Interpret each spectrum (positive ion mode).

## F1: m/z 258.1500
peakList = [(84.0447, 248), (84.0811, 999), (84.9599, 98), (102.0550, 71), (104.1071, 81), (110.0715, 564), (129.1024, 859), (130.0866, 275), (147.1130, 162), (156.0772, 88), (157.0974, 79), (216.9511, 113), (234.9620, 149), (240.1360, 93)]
Fragments with one fitting formula: 110.0715 C5H8N3+, 104.1071 C5H14NO+, 102.0550 C4H8NO2+, 84.0811 C5H10N+, 84.0447 C4H6NO+. Commonly read as 110.0715 (histidine immonium), 84.0811 (lysine or pipecolate immonium), 84.0447 (glutamate or glutamine fragment), though other structures fit. Elutes at 0.2 min.

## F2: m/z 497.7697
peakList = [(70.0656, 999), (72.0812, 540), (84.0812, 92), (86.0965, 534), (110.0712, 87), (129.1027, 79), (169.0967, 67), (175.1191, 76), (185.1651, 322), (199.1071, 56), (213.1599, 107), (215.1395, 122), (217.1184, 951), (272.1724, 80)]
Fragments with one fitting formula: 129.1027 C6H13N2O+, 110.0712 C5H8N3+, 86.0965 C5H12N+, 84.0812 C5H10N+, 72.0812 C4H10N+, 70.0656 C4H8N+. Commonly read as 86.0965 (leucine or isoleucine immonium), 70.0656 (proline immonium), though other structures fit. Elutes at 1.9 min.

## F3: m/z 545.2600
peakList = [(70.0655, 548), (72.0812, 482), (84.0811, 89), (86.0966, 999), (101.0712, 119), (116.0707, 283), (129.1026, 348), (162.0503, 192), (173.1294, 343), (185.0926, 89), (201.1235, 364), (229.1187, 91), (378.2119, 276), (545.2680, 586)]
Fragments with one fitting formula: 129.1026 C6H13N2O+, 116.0707 C5H10NO2+, 101.0712 C4H9N2O+, 86.0966 C5H12N+, 84.0811 C5H10N+, 72.0812 C4H10N+, 70.0655 C4H8N+. Commonly read as 86.0966 (leucine or isoleucine immonium), 70.0655 (proline immonium), though other structures fit. Elutes at 2.0 min.

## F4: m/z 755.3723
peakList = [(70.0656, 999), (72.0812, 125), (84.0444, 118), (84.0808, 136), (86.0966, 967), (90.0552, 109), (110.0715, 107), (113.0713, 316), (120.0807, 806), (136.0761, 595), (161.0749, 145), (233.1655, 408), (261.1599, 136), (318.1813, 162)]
Ion formula probably C36H51N8O10+. This ion alone may not settle the call. Elutes at 2.9 min.
Fragment ions: 318.1813: C17H24N3O3+; 261.1599: C15H21N2O2+; 233.1655: C14H21N2O+; 136.0761: C8H10NO+; 120.0807: C8H10N+; 113.0713: C5H9N2O+; 110.0715: C5H8N3+; 90.0552: C3H8NO2+; 86.0966: C5H12N+; 84.0808: C5H10N+; 84.0444: C4H6NO+; 72.0812: C4H10N+; 70.0656: C4H8N+

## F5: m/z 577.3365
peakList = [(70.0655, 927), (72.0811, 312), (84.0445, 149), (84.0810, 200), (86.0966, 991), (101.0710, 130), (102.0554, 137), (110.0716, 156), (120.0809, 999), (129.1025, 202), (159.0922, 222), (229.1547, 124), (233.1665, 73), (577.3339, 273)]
Fragments with one fitting formula: 159.0922 C10H11N2+, 129.1025 C6H13N2O+, 120.0809 C8H10N+, 110.0716 C5H8N3+, 102.0554 C4H8NO2+, 101.0710 C4H9N2O+, 86.0966 C5H12N+, 84.0810 C5H10N+, 84.0445 C4H6NO+, 72.0811 C4H10N+, 70.0655 C4H8N+. Commonly read as 159.0922 (tryptophan immonium), 120.0809 (phenylalanine immonium), 110.0716 (histidine immonium), though other structures fit. Elutes at 3.1 min.

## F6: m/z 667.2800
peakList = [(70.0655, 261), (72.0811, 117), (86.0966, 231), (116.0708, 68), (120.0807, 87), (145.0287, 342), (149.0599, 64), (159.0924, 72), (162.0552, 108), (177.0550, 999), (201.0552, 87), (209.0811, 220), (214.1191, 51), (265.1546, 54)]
Fragments with one fitting formula: 159.0924 C10H11N2+, 120.0807 C8H10N+, 116.0708 C5H10NO2+, 86.0966 C5H12N+, 72.0811 C4H10N+, 70.0655 C4H8N+. Commonly read as 86.0966 (leucine or isoleucine immonium), 70.0655 (proline immonium), though other structures fit. Elutes at 3.6 min.

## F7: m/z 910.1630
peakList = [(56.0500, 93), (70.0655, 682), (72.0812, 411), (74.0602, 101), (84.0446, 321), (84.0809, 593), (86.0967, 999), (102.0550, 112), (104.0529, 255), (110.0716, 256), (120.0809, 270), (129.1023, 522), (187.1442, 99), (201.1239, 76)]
Fragments with one fitting formula: 129.1023 C6H13N2O+, 120.0809 C8H10N+, 110.0716 C5H8N3+, 102.0550 C4H8NO2+, 86.0967 C5H12N+, 84.0809 C5H10N+, 84.0446 C4H6NO+, 74.0602 C3H8NO+, 72.0812 C4H10N+, 70.0655 C4H8N+, 56.0500 C3H6N+. Commonly read as 120.0809 (phenylalanine immonium), 110.0716 (histidine immonium), 86.0967 (leucine or isoleucine immonium), though other structures fit. Elutes at 4.0 min.

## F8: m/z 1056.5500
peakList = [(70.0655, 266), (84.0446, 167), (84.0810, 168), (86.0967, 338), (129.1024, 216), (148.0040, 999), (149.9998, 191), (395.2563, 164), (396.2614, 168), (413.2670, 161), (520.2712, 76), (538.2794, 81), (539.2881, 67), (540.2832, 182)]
Fragments with one fitting formula: 129.1024 C6H13N2O+, 86.0967 C5H12N+, 84.0810 C5H10N+, 84.0446 C4H6NO+, 70.0655 C4H8N+. Commonly read as 86.0967 (leucine or isoleucine immonium), 84.0810 (lysine or pipecolate immonium), 84.0446 (glutamate or glutamine fragment), though other structures fit. Elutes at 4.2 min.

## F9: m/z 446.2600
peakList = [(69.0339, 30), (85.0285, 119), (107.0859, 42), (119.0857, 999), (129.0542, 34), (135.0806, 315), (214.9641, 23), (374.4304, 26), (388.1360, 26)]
Ranked ion formulas (unconfirmed): C18H40NO11+ 0.57. The first would be C18H36O11 as [M+NH4]+. Assuming C18H40NO11+: peaks explained: 135.0806 C9H11O+, 119.0857 C9H11+, 107.0859 C8H11+, 85.0285 C4H5O2+. Elutes at 5.5 min.

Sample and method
Source: Mus musculus
Instrument: Q Exactive
Extract: methanol-water (1:1)
Method: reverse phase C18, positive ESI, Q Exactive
Study: ABX 3D Mouse Plates 1-16
